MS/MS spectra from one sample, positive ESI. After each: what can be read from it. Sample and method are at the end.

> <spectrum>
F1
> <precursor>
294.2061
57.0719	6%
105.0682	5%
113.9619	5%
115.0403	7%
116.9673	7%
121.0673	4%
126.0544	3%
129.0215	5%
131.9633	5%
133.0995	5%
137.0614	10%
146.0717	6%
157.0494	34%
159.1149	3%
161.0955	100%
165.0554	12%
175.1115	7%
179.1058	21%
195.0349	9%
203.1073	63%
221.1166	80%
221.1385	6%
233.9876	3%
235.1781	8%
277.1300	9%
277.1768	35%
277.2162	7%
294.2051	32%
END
C17H28NO3+; most likely C17H24O3 as [M+NH4]+. No structure assigned. A better scan would help confirm this. Observed at 1.0 min.
Fragment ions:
115.0403 C5H7O3+
137.0614 C8H9O2+
161.0955 C11H13O+
165.0554 C9H9O3+
175.1115 C12H15O+
179.1058 C11H15O2+
221.1166 C13H17O3+ (loss of C4H11N)
294.2051 precursor

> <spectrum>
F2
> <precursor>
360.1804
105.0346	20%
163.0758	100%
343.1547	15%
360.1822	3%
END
Tentatively Di(propylene glycol) dibenzoate, CC(COCC(C)OC(=O)c1ccccc1)OC(=O)c1ccccc1 or a related isomer (C20H22O5, [M+NH4]+). Observed at 1.0 min.
Candidates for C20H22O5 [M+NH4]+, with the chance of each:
Di(propylene glycol) dibenzoate, CC(COCC(C)OC(=O)c1ccccc1)OC(=O)c1ccccc1 40%
3-(3-benzoyloxypropoxy)propyl benzoate, O=C(OCCCOCCCOC(=O)c1ccccc1)c1ccccc1 8%
2-(2-benzoyloxypropoxy)propyl benzoate, CC(COC(=O)c1ccccc1)OCC(C)OC(=O)c1ccccc1 4%
2-(1-benzoyloxypropan-2-yloxy)propyl benzoate, CC(COC(=O)c1ccccc1)OC(C)COC(=O)c1ccccc1 3%
other 45%
Fragment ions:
105.0346 C7H5O+
163.0758 C10H11O2+
343.1547 C20H23O5+ (loss of NH3)
360.1822 precursor

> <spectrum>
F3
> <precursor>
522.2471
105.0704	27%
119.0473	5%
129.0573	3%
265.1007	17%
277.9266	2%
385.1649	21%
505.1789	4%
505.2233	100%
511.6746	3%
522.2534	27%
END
Mass differences fit NH3 to 505.2233. Small ions: 105.0704 C8H9+. Tentative formulas, best first: C28H37NNaO7+ (score 0.27, explains 81%). Observed at 1.0 min.

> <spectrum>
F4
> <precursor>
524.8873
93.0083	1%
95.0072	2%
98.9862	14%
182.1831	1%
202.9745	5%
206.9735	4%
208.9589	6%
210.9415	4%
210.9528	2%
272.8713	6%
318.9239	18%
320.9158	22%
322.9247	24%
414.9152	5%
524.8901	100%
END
Likely inorganic or metal-containing ion. Observed at 1.0 min.

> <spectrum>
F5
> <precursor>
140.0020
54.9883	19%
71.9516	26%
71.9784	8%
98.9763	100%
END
Likely inorganic or metal-containing ion. Observed at 1.0 min.

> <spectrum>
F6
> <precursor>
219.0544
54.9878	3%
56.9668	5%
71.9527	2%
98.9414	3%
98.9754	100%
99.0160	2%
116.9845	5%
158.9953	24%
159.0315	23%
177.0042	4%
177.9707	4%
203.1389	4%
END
Likely metal adduct ion. Observed at 1.1 min.

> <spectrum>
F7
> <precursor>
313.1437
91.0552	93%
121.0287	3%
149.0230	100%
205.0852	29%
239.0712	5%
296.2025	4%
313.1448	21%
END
[M+H]+ of C19H20O4; probably Benzyl butyl phthalate, CCCCOC(=O)c1ccccc1C(=O)OCc1ccccc1 or a near isomer. Likely class: Benzene and substituted derivatives. Observed at 1.1 min.
Candidates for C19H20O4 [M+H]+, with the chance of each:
Benzyl butyl phthalate, CCCCOC(=O)c1ccccc1C(=O)OCc1ccccc1 45%
other 55%
Fragment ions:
91.0552 C7H7+
149.0230 C8H5O3+
205.0852 C12H13O3+
239.0712 C15H11O3+ (loss of C4H10O)
313.1448 precursor

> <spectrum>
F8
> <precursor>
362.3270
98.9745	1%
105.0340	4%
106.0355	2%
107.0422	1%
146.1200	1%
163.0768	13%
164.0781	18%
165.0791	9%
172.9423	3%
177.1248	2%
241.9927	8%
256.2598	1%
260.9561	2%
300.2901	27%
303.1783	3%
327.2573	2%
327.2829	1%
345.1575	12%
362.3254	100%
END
[M+H]+ of C20H43NO4; probably CCCCCCCCCCCCN(CCOCCO)CCOCCO or a near isomer. Observed at 1.1 min.

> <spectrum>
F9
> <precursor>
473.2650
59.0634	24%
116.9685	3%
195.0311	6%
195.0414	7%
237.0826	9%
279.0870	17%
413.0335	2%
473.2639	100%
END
Composition C22H43NaO7P+; not identified further. This ion alone may not settle the call. Observed at 1.1 min.

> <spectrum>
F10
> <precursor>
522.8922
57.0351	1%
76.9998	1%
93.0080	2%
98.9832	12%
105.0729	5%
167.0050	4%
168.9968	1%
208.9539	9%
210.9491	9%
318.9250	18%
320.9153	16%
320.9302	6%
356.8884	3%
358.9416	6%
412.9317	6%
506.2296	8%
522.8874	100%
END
Likely inorganic or metal-containing ion. Observed at 1.1 min.

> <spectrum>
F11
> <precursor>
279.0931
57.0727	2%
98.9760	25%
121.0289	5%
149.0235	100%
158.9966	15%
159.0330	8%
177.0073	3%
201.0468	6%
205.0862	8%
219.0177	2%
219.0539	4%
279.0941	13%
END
Composition C18H16OP+; not identified further. Some main peaks are unassigned, so the spectrum may be mixed. Observed at 1.1 min.

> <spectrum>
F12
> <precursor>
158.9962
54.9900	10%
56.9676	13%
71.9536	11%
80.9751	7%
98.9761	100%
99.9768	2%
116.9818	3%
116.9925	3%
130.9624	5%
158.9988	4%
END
Likely inorganic or metal-containing ion. Observed at 1.2 min.

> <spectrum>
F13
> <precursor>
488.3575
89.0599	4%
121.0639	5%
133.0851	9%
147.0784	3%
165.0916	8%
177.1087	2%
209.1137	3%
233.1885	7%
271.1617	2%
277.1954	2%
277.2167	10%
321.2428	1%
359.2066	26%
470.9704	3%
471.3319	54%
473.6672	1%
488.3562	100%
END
Likely CC(C)(C)CC(C)(C)c1ccc(OCCOCCOCCOCCOCCOCCO)cc1 (C26H46O7, [M+NH4]+). Likely class: Benzene and substituted derivatives. Observed at 1.2 min.
Candidates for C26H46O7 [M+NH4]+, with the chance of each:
CC(C)(C)CC(C)(C)c1ccc(OCCOCCOCCOCCOCCOCCO)cc1 78%
other 22%
Fragment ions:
121.0639 C8H9O+
165.0916 C10H13O2+
233.1885 C16H25O+
359.2066 C18H31O7+
471.3319 C26H47O7+ (loss of NH3)
488.3562 precursor

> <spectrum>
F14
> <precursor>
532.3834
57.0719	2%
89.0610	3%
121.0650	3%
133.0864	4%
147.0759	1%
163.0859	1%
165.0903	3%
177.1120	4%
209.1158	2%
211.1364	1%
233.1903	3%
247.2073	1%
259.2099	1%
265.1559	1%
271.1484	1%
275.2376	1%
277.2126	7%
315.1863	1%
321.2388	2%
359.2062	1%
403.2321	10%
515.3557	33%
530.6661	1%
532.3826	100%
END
Likely CC(C)(C)CC(C)(C)c1ccc(OCCOCCOCCOCCOCCOCCOCCO)cc1 (C28H50O8, [M+NH4]+). Likely class: Benzene and substituted derivatives. Observed at 1.2 min.
Candidates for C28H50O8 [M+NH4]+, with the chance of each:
CC(C)(C)CC(C)(C)c1ccc(OCCOCCOCCOCCOCCOCCOCCO)cc1 72%
CCCCCC(C)(C)c1ccc(OCCOCCOCCOCCOCCOCCOCCO)cc1 3%
other 25%
Fragment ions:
121.0650 C8H9O+
165.0903 C10H13O2+
209.1158 C12H17O3+
233.1903 C16H25O+
403.2321 C20H35O8+
515.3557 C28H51O8+ (loss of NH3)
532.3826 precursor

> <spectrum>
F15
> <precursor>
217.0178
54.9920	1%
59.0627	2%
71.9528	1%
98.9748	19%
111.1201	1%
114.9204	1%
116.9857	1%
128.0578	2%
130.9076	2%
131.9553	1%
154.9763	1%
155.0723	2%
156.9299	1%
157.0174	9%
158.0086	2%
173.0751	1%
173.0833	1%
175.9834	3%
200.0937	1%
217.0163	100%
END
Likely metal adduct ion. Observed at 1.2 min.

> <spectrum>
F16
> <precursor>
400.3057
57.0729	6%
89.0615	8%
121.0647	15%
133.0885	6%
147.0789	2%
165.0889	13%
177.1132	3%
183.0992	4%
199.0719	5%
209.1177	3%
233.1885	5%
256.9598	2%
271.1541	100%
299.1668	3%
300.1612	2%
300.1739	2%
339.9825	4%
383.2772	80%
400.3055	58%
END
Tentatively Triton X-45(n=4), CC(C)(C)CC(C)(C)c1ccc(OCCOCCOCCOCCO)cc1 (C22H38O5, [M+NH4]+). Likely class: Benzene and substituted derivatives. Observed at 1.2 min.
Candidates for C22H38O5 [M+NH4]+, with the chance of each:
Triton X-45(n=4), CC(C)(C)CC(C)(C)c1ccc(OCCOCCOCCOCCO)cc1 69%
CCCCCC(C)(C)c1ccc(OCCOCCOCCOCCO)cc1 3%
other 28%
Fragment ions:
121.0647 C8H9O+
271.1541 C14H23O5+
383.2772 C22H39O5+ (loss of NH3)
400.3055 precursor

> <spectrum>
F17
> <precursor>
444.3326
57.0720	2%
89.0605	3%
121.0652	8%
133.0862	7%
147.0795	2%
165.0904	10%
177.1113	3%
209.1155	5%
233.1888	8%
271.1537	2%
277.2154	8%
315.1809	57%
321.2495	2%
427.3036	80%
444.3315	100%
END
Likely CC(C)(C)CC(C)(C)c1ccc(OCCOCCOCCOCCOCCO)cc1 (C24H42O6, [M+NH4]+). Likely class: Benzene and substituted derivatives. Observed at 1.2 min.
Candidates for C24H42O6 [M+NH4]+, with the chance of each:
CC(C)(C)CC(C)(C)c1ccc(OCCOCCOCCOCCOCCO)cc1 74%
CCCCCC(C)(C)c1ccc(OCCOCCOCCOCCOCCO)cc1 5%
other 21%
Fragment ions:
121.0652 C8H9O+
165.0904 C10H13O2+
233.1888 C16H25O+
315.1809 C16H27O6+
427.3036 C24H43O6+ (loss of NH3)
444.3315 precursor

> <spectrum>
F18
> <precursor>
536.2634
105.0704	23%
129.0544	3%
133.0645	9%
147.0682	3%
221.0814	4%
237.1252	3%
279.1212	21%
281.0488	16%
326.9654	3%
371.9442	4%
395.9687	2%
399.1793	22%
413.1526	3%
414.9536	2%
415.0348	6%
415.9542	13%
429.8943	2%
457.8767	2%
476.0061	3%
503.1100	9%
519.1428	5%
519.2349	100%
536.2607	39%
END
Mass differences fit NH3 to 519.2349. Tentative formulas, best first: C31H38NO7+ (score 0.55, explains 61%). If C31H38NO7+: assigned ions: 519.2349 C31H35O7+, 399.1793 C23H27O6+, 279.1212 C15H19O5+, 133.0645 C9H9O+, 105.0704 C8H9+. Observed at 1.2 min.

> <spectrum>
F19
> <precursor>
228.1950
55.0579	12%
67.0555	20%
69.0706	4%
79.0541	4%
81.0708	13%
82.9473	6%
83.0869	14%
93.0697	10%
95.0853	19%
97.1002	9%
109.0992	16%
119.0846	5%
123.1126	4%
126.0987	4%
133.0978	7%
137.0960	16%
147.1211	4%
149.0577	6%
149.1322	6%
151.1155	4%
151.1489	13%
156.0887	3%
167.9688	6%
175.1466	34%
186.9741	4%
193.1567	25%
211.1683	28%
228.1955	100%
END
Composition C13H26NO2+; not identified further. Observed at 1.3 min.

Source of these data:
Run details: run type: standard; material: lipid standards; method: positive ion mode
Title: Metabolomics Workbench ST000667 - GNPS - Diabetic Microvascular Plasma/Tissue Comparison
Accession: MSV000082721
